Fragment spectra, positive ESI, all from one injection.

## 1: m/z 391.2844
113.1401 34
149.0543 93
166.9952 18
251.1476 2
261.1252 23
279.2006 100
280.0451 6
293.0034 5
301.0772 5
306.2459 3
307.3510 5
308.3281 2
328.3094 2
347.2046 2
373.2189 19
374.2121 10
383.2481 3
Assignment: Tentative composition C24H39O4+. A better scan would help confirm this. Some main peaks are unassigned, so the spectrum may be mixed. RT = 3.6 min

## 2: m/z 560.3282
95.0491 6 C6H7O+
97.0649 5 C6H9O+
99.0441 52 C5H7O2+
109.0649 4
111.0440 46 C6H7O2+
113.0598 8 C6H9O2+
117.0908 4 C6H13O2+
125.0597 20 C7H9O2+
129.0545 14 C6H9O3+
131.0701 11 C6H11O3+
133.0858 100 C6H13O3+
137.0594 7 C8H9O2+
151.0966 7 C6H15O4+
155.0702 42 C8H11O3+
173.0807 12 C8H13O4+
175.0964 5 C8H15O4+
177.1120 12 C8H17O4+
195.1221 5 C8H19O5+
199.0964 4 C10H15O4+
243.1222 4 C12H19O5+
261.1323 3
287.1488 5 C14H23O6+
Assignment: C24H50NO13+; most likely C24H46O13 as [M+NH4]+. No structure assigned. RT = 3.1 min

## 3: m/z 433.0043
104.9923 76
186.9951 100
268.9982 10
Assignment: Likely salt cluster ion: C10H15O10Na6+. RT = 3.3 min

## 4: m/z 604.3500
95.0855 17 C7H11+
97.1012 8 C7H13+
99.0440 29 C5H7O2+
109.1010 11 C8H13+
111.0440 18 C6H7O2+
121.1011 7 C9H13+
125.0596 9 C7H9O2+
131.0701 10 C6H11O3+
133.0857 100 C6H13O3+
135.1165 7 C10H15+
155.0701 30 C8H11O3+
173.0805 14 C8H13O4+
175.0963 7 C8H15O4+
177.1119 26 C8H17O4+
195.1227 7 C8H19O5+
199.0963 11 C10H15O4+
243.1218 8 C12H19O5+
261.1327 12 C12H21O6+
265.2524 11 C18H33O+
287.1491 7 C14H23O6+
305.1587 14 C14H25O7+
587.3265 17 C26H51O14+ loss of NH3
Assignment: C26H54NO14+; most likely C26H50O14 as [M+NH4]+. No structure assigned. RT = 3.1 min

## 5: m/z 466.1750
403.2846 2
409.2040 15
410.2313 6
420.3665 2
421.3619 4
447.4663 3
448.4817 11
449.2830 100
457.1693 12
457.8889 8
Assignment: Tentative composition C19H34NO8P2+. Another ion of the same compound would help confirm this. Some main peaks are unassigned, so the spectrum may be mixed. RT = 2.9 min

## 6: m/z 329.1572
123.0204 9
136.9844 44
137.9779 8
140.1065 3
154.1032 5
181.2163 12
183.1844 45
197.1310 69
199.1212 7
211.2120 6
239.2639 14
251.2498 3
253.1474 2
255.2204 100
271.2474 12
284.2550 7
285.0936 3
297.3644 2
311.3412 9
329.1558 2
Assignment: Tentative composition C14H26NaO7+. A better scan would help confirm this. Some main peaks are unassigned, so the spectrum may be mixed. RT = 3.4 min

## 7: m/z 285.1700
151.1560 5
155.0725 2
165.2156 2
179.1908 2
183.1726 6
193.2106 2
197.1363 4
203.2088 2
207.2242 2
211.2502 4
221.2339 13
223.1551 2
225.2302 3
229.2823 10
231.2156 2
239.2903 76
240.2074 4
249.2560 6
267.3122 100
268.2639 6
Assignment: The ion is C15H25O5+. A better scan would help confirm this. Some main peaks are unassigned, so the spectrum may be mixed. RT = 2.8 min

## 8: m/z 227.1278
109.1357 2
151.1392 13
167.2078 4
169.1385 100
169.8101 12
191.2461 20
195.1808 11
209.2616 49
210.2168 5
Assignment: The ion is C12H19O4+. A better scan would help confirm this. Some main peaks are unassigned, so the spectrum may be mixed. RT = 3.5 min

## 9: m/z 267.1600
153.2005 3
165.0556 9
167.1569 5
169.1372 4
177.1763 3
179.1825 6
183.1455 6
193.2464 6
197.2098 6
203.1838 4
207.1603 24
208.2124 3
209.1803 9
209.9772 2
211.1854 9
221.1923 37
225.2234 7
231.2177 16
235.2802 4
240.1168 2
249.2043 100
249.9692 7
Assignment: Tentative composition C15H23O4+. A better scan would help confirm this. Some main peaks are unassigned, so the spectrum may be mixed. RT = 2.9 min

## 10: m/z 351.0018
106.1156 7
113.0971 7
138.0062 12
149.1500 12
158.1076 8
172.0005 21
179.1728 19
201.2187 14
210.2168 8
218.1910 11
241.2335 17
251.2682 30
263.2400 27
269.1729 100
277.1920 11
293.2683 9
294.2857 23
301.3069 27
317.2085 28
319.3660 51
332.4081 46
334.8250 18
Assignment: Likely salt cluster ion: C8H12O8Na5+. A better scan would help confirm this. RT = 3.4 min

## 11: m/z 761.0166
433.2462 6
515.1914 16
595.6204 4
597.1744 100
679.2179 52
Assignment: Likely salt cluster ion: C18H27O18Na10+. A better scan would help confirm this. RT = 3.3 min

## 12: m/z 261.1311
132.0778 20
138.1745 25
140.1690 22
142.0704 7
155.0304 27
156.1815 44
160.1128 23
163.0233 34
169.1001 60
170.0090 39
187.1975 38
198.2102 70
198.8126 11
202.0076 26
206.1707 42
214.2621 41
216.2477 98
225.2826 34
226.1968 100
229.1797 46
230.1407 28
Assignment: No formula scored well. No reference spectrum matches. RT = 3.4 min

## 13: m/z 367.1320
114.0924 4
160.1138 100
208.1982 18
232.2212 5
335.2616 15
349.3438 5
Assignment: The ion is C17H23N2O5S+. A better scan would help confirm this. Some main peaks are unassigned, so the spectrum may be mixed. RT = 2.8 min

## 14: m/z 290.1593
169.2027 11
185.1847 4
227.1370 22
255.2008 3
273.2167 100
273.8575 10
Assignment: The ion is C13H24NO6+. A better scan would help confirm this. Some main peaks are unassigned, so the spectrum may be mixed. RT = 3.3 min

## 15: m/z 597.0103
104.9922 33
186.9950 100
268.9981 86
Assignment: Likely salt cluster ion: C14H21O14Na8+. RT = 3.3 min

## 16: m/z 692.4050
95.0491 5 C6H7O+
99.0441 40 C5H7O2+
109.0648 3
111.0441 29 C6H7O2+
113.0597 5 C6H9O2+
117.0909 4 C6H13O2+
125.0596 14 C7H9O2+
129.0545 10 C6H9O3+
131.0701 11 C6H11O3+
133.0858 100 C6H13O3+
137.0596 8 C8H9O2+
151.0963 3
155.0702 29 C8H11O3+
173.0807 9 C8H13O4+
175.0341 6
175.0963 5 C8H15O4+
177.1119 14 C8H17O4+
195.1223 3
199.0962 5 C10H15O4+
200.0658 3
243.1223 4
287.1484 4
Assignment: Tentative composition C30H62NO16+. RT = 3.3 min

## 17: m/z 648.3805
95.0492 3
99.0441 34 C5H7O2+
111.0440 22 C6H7O2+
113.0597 4
117.0908 4
125.0597 11 C7H9O2+
129.0544 8 C6H9O3+
131.0702 10 C6H11O3+
133.0858 100 C6H13O3+
137.0596 6 C8H9O2+
151.0962 5 C6H15O4+
155.0701 30 C8H11O3+
173.0806 12 C8H13O4+
175.0963 7 C8H15O4+
177.1119 20 C8H17O4+
195.1222 4
199.0964 7 C10H15O4+
217.1061 4
243.1227 4
261.1333 5 C12H21O6+
287.1490 6 C14H23O6+
305.1593 5 C14H25O7+
Assignment: C28H58NO15+; most likely C28H54O15 as [M+NH4]+. No structure assigned. RT = 3.1 min

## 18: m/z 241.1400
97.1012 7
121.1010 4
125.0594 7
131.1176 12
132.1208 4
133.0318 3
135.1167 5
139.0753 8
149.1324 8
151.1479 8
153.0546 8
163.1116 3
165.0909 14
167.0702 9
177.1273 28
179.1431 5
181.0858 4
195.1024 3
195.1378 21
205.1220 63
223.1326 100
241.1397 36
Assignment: Fragments with one fitting formula: 97.1012 C7H13+. No formula scored well. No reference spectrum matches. RT = 2.9 min

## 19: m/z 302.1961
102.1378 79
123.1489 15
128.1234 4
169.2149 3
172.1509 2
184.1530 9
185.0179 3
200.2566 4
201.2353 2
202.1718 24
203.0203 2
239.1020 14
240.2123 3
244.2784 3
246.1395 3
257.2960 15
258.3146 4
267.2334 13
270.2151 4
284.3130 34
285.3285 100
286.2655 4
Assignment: The ion is C15H28NO5+. A better scan would help confirm this. Some main peaks are unassigned, so the spectrum may be mixed. RT = 2.8 min

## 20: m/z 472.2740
99.0441 36 C5H7O2+
103.0389 33 C4H7O3+
111.0440 30 C6H7O2+
113.0596 6 C6H9O2+
125.0596 11 C7H9O2+
129.0545 14 C6H9O3+
131.0702 12 C6H11O3+
133.0858 100 C6H13O3+
137.0595 6 C8H9O2+
151.0963 5 C6H15O4+
155.0702 40 C8H11O3+
173.0807 30 C8H13O4+
175.0964 7 C8H15O4+
177.1119 23 C8H17O4+
199.0961 9 C10H15O4+
217.1068 21 C10H17O5+
243.1222 7 C12H19O5+
261.1331 27
287.1487 5
305.1593 10
411.2223 5 C18H35O10+ loss of C2H7NO
455.2483 32 C20H39O11+ loss of NH3
Assignment: C20H42NO11+; most likely C20H38O11 as [M+NH4]+. No structure assigned. RT = 3.3 min

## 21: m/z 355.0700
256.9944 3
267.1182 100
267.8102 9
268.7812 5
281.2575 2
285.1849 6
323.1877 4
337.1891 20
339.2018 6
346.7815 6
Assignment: Reads as siloxane background ion. A better scan would help confirm this. RT = 3.7 min

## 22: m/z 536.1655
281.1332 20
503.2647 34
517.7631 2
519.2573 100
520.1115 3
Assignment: Reads as siloxane background ion. A better scan would help confirm this. RT = 3.6 min

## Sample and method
Organism: Homo sapiens
Mass spectrometer: LTQ Orbitrap Velos
Method: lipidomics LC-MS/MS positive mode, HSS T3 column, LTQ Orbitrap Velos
Treatment: icMERS-CoV infection
Material: primary human airway epithelial cells
Time: 48 h
Data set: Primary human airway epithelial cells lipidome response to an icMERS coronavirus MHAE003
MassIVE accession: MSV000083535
